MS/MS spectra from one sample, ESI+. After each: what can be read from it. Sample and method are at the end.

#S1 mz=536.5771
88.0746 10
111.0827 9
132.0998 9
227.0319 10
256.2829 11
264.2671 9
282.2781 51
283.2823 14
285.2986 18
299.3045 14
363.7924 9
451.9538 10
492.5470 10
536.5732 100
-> Tentative composition C36H74NO+. tR 11.2 min.

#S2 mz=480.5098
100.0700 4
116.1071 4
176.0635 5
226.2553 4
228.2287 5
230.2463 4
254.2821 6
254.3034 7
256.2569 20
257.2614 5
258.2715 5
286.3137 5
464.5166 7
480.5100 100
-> Tentative composition C32H66NO+. A better scan would help confirm this. tR 11.4 min.

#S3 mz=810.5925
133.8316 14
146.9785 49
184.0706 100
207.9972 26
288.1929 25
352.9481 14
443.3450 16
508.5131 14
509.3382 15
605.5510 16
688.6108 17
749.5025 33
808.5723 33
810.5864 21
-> Tentative composition C46H85NO8P+. A better scan would help confirm this. tR 11.4 min.

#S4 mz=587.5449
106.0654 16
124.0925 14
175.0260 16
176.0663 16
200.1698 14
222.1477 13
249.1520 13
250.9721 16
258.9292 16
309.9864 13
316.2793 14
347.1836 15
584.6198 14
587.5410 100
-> Ion formula C36H72N2NaO2+; adduct and structure open. Another ion of the same compound would help confirm this. tR 11.5 min.

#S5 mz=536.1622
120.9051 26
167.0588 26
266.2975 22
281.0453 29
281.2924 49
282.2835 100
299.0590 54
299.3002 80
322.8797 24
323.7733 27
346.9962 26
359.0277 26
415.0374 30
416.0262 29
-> Likely siloxane background ion. A better scan would help confirm this. Estimated probability 0.82. tR 11.6 min.

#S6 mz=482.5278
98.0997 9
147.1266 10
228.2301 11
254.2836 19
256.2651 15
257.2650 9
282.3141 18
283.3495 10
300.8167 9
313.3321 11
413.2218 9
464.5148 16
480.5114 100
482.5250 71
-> Mass differences fit H2O to 464.5148. Formula candidates: C32H68NO+ (score 0.71, explains 41%). Top candidate: [M+H]+ of C32H67NO. If C32H68NO+: assigned ions: 464.5148 C32H66N+, 282.3141 C19H40N+, 254.2836 C17H36N+, 228.2301 C14H30NO+. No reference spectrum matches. tR 11.6 min.

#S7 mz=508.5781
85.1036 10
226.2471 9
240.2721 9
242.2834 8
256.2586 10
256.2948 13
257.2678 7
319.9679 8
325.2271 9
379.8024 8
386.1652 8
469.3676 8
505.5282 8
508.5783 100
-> Tentative composition C35H74N+. A better scan would help confirm this. tR 11.6 min.

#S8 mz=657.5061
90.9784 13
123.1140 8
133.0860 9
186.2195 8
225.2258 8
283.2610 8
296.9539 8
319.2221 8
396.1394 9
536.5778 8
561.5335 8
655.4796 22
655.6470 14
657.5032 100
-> Tentative composition C39H70NaO6+. Another ion of the same compound would help confirm this. tR 11.7 min.

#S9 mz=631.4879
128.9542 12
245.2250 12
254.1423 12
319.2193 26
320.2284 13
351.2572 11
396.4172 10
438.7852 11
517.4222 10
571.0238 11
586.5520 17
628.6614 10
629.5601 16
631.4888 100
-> Tentative composition C39H67O6+. A better scan would help confirm this. tR 11.7 min.

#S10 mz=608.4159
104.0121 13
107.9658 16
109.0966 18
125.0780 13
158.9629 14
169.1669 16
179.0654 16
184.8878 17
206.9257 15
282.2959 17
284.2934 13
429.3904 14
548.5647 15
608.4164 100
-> Tentative composition C38H55N3NaO2+. Another ion of the same compound would help confirm this. tR 11.8 min.

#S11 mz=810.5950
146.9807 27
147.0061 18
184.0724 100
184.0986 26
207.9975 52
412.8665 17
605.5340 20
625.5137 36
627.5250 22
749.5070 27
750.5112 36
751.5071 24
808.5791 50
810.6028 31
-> C46H85NO8P+; most likely C46H84NO8P as [M+H]+. No structure assigned. Likely class: Glycerophospholipids. A better scan would help confirm this. Estimated probability 0.82. tR 12.0 min.

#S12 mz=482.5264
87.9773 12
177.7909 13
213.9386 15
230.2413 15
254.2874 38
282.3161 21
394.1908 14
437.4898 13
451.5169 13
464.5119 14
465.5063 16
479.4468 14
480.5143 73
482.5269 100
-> Tentative composition C32H68NO+. A better scan would help confirm this. tR 12.1 min.

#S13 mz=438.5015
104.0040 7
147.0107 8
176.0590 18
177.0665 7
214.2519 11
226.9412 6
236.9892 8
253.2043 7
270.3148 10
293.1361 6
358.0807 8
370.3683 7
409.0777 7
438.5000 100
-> Tentative composition C30H64N+. A better scan would help confirm this. tR 12.3 min.

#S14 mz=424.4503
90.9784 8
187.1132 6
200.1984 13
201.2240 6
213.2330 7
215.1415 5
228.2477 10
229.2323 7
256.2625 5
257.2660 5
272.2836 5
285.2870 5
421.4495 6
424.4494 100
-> Tentative composition C28H58NO+. A better scan would help confirm this. tR 12.5 min.

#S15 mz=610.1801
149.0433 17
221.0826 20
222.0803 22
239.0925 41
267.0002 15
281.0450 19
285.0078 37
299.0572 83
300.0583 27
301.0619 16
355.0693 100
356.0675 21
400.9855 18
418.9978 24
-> Likely siloxane background ion. A better scan would help confirm this. Estimated probability 0.92. tR 12.5 min.

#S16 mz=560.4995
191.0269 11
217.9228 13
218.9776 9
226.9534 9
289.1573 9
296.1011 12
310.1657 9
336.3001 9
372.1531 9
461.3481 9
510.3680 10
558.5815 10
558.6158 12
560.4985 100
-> Ion formula C34H67NNaO3+; adduct and structure open. Another ion of the same compound would help confirm this. tR 12.6 min.

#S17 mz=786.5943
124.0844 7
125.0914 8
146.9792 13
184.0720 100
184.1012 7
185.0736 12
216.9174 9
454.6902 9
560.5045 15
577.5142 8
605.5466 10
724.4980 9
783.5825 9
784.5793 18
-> Tentative composition C44H85NO8P+. Estimated probability 0.56. tR 12.6 min.
Peaks:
- 605.5466 C39H73O4+
- 577.5142 C37H69O4+
- 560.5045 C36H66NO3+

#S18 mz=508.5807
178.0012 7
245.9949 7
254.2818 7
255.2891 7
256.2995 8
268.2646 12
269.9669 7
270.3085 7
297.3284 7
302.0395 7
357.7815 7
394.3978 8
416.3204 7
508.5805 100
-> Tentative composition C35H74N+. A better scan would help confirm this. tR 12.6 min.

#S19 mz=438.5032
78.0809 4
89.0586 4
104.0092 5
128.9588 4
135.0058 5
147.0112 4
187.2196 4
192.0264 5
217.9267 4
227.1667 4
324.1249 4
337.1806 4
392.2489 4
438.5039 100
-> Tentative composition C30H64N+. A better scan would help confirm this. tR 12.8 min.

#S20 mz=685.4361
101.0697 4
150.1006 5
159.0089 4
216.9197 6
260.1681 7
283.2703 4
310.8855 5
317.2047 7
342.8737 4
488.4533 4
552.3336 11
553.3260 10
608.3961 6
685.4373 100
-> Ion formula C42H63NaO4P+; adduct and structure open. Another ion of the same compound would help confirm this. tR 12.9 min.

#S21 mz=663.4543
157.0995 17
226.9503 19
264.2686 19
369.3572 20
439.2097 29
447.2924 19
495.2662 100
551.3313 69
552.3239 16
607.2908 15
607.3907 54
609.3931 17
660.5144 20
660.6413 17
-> [M+H]+ of C42H63O4P; a weak lead is Tris(2,4-di-tert-butylphenyl)phosphate, CC(C)(C)c1ccc(OP(=O)(Oc2ccc(C(C)(C)C)cc2C(C)(C)C)Oc2ccc(C(C)(C)C)cc2C(C)(C)C)c(C(C)(C)C)c1 or something close to it. tR 12.9 min.

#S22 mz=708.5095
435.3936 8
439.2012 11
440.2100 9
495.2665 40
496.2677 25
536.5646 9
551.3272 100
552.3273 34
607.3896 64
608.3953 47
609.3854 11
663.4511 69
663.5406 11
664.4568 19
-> Mass differences fit C2H7N to 663.4511. No formula scored well. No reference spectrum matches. tR 13.0 min.

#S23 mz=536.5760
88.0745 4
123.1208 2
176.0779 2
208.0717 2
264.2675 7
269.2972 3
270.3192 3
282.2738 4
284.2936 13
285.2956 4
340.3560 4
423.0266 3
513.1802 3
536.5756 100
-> Tentative composition C36H74NO+. tR 13.0 min.

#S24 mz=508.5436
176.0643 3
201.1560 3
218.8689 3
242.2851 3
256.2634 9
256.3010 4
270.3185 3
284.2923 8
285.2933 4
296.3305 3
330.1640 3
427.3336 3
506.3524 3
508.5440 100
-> Tentative composition C34H70NO+. tR 13.0 min.

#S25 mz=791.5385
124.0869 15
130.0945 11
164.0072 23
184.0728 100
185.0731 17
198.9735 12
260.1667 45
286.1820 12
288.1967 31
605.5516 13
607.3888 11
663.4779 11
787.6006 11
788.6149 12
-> Tentative composition C45H77NO8P+. The selected precursor is its M+1 isotope peak. Estimated probability 0.62. tR 13.1 min.

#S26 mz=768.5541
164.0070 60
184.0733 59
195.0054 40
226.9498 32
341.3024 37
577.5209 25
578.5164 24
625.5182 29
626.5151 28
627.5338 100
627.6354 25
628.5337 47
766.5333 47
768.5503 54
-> Tentative composition C43H79NO8P+. Likely class: Glycerophospholipids. Estimated probability 0.75. tR 13.2 min.
Peaks:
- 768.5503 C43H79NO8P+ (precursor)
- 627.5338 C41H71O4+
- 341.3024 C21H41O3+

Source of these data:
Organism listed for the study: Homo sapiens
Instrument: maXis
Preparation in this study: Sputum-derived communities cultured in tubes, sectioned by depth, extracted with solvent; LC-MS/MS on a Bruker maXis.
Material: sputum culture section
Data set: 3D WinCF Tubes
Accession: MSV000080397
